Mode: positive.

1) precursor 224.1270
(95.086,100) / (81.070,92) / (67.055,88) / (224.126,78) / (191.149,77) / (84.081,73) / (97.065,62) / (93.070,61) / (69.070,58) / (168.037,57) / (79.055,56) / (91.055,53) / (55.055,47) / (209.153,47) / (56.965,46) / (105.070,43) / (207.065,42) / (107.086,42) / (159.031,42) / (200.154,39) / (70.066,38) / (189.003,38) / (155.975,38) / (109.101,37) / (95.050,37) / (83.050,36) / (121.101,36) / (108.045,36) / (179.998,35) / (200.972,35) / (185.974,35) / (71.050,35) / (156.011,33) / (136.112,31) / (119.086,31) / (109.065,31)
By mass alone: 97.065 C6H9O+, 95.086 C7H11+, 84.081 C5H10N+, 81.070 C6H9+, 67.055 C5H7+. No formula scored well. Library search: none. Eluted at 2.4 min.

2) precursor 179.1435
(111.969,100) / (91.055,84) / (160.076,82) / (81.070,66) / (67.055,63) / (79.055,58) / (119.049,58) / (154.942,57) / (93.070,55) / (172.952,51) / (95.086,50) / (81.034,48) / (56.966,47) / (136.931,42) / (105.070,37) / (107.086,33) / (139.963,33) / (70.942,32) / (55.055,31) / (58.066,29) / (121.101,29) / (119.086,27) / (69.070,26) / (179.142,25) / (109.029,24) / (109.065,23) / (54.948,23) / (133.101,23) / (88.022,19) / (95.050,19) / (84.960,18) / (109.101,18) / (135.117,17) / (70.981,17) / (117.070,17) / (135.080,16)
Neutral losses: C2H6O to 133.101. Ion formula C12H19O+; adduct and structure open. Estimated probability 0.98. Eluted at 7.5 min.

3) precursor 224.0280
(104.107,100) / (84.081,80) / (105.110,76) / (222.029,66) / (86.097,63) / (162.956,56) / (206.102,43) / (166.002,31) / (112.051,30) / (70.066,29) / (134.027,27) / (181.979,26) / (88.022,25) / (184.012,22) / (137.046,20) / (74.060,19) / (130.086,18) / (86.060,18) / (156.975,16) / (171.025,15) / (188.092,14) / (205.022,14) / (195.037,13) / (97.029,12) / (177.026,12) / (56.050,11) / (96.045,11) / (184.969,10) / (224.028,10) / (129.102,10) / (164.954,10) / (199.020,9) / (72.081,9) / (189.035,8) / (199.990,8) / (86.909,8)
By mass alone: 112.051 C4H6N3O+. No formula scored well. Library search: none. Eluted at 0.3 min.

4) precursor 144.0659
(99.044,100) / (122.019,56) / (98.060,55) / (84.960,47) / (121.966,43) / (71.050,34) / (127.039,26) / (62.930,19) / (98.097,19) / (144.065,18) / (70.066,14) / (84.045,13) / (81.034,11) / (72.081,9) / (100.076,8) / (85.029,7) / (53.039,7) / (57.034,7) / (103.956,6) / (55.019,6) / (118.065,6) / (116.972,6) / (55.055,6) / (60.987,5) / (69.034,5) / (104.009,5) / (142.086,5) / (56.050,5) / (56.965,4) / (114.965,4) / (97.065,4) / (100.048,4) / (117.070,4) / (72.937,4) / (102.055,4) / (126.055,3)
Neutral losses: NH3 to 127.039, CH3NO to 99.044, CH2O2 to 98.060, C2H2O3 to 70.066. Ion formula C6H10NO3+; adduct and structure open. A better scan would help confirm this. Estimated probability 0.96. Eluted at 7.5 min.

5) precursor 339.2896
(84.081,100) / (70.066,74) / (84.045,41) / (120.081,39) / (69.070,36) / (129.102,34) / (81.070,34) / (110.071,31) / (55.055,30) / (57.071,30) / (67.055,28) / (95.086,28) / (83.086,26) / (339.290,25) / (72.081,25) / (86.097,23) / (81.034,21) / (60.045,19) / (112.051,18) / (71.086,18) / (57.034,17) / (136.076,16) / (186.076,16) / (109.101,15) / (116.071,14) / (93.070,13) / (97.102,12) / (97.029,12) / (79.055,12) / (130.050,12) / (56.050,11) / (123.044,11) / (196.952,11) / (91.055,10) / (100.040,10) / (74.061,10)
By mass alone: 120.081 C8H10N+, 84.081 C5H10N+, 84.045 C4H6NO+, 70.066 C4H8N+, 69.070 C5H9+. No formula scored well. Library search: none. Eluted at 0.7 min.

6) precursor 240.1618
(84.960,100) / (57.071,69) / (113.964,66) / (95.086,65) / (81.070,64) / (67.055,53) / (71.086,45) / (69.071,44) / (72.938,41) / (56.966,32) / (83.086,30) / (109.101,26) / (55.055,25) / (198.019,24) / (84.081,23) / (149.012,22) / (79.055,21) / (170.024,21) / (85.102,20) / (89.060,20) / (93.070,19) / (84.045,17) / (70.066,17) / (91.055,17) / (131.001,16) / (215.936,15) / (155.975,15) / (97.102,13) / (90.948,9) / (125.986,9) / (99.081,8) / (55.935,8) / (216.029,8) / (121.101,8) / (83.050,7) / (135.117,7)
By mass alone: 81.070 C6H9+, 71.086 C5H11+, 69.071 C5H9+, 67.055 C5H7+, 57.071 C4H9+. No formula scored well. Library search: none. Eluted at 6.1 min.

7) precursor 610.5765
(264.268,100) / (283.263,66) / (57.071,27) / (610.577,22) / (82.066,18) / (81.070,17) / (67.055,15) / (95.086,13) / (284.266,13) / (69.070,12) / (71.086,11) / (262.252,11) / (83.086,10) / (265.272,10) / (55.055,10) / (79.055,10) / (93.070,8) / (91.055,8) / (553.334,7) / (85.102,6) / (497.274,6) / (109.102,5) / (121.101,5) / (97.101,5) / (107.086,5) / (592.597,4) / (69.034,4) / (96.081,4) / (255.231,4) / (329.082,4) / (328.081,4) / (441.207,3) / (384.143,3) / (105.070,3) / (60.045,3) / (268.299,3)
Ion formula C38H76NO4+; adduct and structure open. A better scan would help confirm this. Estimated probability 0.91. Eluted at 5.0 min.

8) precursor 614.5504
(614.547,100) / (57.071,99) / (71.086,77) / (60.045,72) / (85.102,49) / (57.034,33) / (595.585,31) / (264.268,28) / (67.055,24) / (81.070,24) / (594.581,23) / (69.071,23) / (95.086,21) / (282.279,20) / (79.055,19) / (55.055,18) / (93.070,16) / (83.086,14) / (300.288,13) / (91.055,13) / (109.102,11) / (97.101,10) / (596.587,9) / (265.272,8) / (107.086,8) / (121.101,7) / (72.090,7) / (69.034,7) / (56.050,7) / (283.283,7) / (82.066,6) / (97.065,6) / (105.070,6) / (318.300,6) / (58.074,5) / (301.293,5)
Likely the lipid Cer 38:2;O2 (C38H73NO3, [M+Na]+). This ion alone may not settle the call. Estimated probability 0.71. Eluted at 4.4 min.

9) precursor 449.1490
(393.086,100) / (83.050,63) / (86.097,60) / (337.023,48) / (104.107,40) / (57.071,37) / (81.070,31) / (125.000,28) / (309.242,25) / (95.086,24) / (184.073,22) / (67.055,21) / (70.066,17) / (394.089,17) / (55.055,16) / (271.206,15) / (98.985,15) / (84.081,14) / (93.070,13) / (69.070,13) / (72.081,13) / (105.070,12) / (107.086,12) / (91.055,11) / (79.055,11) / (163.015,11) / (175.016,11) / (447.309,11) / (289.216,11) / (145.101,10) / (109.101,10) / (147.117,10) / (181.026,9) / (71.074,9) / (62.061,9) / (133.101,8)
Neutral losses: C4H8 to 393.086. By mass alone: 104.107 C5H14NO+, 86.097 C5H12N+, 83.050 C5H7O+, 81.070 C6H9+, 57.071 C4H9+. Formula candidates: C21H26N2O7P+ 0.09. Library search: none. Eluted at 2.8 min.

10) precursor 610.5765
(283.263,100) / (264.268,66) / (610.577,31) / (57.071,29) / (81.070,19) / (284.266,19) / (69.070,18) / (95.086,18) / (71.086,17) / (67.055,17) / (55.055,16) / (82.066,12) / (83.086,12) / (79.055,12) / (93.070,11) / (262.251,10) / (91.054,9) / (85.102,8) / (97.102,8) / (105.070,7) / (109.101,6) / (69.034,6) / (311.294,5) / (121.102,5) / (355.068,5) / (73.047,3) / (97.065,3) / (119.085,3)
Ion formula C38H76NO4+; adduct and structure open. A better scan would help confirm this. Estimated probability 0.91. Eluted at 5.4 min.

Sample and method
Source: Mus musculus
Acquired on: Q Exactive Plus
Study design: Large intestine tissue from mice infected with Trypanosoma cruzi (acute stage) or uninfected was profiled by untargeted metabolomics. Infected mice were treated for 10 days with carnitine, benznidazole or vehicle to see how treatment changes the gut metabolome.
Time: 10 days of treatment
Treatment: vehicle
Material: large intestine tissue
Intestine segment position: C
Health: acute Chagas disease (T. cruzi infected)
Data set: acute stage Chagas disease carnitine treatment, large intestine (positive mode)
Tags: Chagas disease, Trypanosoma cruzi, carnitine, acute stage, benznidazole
